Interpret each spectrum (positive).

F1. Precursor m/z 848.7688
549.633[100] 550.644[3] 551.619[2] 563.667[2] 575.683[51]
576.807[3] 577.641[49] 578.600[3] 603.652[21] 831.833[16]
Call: Composition C53H102NO6+; not identified further. A better scan would help confirm this. tR 27.8 min.

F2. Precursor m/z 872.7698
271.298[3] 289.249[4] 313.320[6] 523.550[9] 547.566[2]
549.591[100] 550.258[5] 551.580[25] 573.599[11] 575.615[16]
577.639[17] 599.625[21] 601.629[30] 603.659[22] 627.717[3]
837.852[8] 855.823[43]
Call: Tentative composition C55H102NO6+. tR 27.9 min.

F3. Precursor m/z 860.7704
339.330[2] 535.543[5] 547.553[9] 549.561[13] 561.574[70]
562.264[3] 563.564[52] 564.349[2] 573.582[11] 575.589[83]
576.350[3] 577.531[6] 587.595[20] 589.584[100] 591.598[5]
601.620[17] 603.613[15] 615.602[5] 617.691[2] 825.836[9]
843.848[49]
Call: Tentative composition C54H102NO6+. tR 27.8 min.

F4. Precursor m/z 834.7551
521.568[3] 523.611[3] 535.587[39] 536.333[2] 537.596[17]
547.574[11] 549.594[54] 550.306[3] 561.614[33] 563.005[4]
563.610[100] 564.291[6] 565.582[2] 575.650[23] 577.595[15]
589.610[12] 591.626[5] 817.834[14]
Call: Composition C52H100NO6+; not identified further. A better scan would help confirm this. tR 27.7 min.

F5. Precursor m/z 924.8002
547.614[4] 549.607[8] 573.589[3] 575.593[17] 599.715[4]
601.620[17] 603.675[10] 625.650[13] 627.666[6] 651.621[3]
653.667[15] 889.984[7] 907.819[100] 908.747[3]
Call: Tentative composition C59H106NO6+. Some main peaks are unassigned, so the spectrum may be mixed. tR 27.8 min.

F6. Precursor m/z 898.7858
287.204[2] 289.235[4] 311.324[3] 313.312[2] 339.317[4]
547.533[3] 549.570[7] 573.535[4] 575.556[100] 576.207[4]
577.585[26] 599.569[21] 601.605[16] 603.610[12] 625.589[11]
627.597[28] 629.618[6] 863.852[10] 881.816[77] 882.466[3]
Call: Composition C57H104NO6+; not identified further. tR 27.8 min.

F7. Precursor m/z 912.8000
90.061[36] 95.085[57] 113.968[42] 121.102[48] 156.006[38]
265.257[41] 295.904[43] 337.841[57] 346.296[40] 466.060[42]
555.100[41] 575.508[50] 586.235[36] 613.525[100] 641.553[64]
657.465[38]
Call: Composition C58H106NO6+; not identified further. tR 27.9 min.

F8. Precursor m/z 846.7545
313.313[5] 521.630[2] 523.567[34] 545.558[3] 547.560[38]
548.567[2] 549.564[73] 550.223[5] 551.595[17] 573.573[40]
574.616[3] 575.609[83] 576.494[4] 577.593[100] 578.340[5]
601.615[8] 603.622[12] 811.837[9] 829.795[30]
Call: Tentative composition C53H100NO6+. tR 27.7 min.

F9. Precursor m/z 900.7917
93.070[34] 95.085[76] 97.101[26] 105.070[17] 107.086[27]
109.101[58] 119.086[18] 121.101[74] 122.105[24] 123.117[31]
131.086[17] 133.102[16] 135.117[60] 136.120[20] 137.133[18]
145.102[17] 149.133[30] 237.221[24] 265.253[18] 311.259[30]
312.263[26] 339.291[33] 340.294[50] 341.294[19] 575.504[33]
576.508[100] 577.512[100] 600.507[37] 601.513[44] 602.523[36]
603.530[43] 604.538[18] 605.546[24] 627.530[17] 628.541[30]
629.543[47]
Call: Tentative composition C57H104NO6+. The selected precursor is its M+2 isotope peak. (p = 0.69). tR 27.8 min.

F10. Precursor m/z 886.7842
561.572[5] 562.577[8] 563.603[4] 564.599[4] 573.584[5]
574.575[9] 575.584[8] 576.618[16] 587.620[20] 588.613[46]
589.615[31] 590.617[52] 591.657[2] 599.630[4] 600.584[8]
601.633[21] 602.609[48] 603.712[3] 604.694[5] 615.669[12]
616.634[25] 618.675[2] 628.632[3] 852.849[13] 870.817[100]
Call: Tentative composition C56H104NO6+. A better scan would help confirm this. tR 27.7 min.

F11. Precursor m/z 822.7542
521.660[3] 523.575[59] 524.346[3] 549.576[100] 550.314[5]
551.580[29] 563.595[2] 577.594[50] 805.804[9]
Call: Composition C51H100NO6+; not identified further. A better scan would help confirm this. tR 27.9 min.

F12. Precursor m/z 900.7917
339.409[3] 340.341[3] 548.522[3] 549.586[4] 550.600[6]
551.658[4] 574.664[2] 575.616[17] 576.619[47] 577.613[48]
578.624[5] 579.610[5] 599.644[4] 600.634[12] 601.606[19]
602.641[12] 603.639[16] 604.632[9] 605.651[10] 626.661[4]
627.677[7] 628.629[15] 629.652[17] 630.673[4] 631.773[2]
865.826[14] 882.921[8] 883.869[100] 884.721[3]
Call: Tentative composition C57H104NO6+. The selected precursor is its M+2 isotope peak. tR 27.8 min.

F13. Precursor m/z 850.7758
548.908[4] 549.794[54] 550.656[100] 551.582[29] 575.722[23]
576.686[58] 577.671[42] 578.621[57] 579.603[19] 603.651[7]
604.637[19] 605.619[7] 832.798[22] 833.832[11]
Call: Tentative composition C53H102NO6+. The selected precursor is its M+2 isotope peak. tR 27.9 min.

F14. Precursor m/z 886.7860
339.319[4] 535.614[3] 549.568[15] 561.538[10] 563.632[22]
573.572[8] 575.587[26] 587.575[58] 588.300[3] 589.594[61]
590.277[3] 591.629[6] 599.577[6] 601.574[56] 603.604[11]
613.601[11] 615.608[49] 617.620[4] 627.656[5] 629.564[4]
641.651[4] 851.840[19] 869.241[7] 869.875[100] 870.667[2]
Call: Tentative composition C56H104NO6+. tR 27.8 min.

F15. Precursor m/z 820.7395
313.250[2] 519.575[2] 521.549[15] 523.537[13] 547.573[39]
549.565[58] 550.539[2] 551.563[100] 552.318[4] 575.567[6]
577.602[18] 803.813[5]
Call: Composition C51H98NO6+; not identified further. A better scan would help confirm this. tR 27.8 min.

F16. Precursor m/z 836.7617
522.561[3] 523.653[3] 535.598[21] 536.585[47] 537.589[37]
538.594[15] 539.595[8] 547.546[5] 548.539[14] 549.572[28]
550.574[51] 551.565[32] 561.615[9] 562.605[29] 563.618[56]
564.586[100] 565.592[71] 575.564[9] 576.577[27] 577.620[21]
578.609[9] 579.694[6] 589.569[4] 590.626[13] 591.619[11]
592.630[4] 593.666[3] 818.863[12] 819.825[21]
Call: Tentative composition C52H100NO6+. The selected precursor is its M+2 isotope peak. tR 27.7 min.

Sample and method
Organism: Homo sapiens
Acquired on: LTQ Orbitrap Velos
Strain: Huh7 cell line
Method: positive ion mode lipidomics, LC-MS/MS
Time: 72 h
Treatment: vehicle (DMSO)
Material: cultured cells (lipid extract)
Study: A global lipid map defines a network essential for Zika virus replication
Keywords: lipidomics, Zika virus
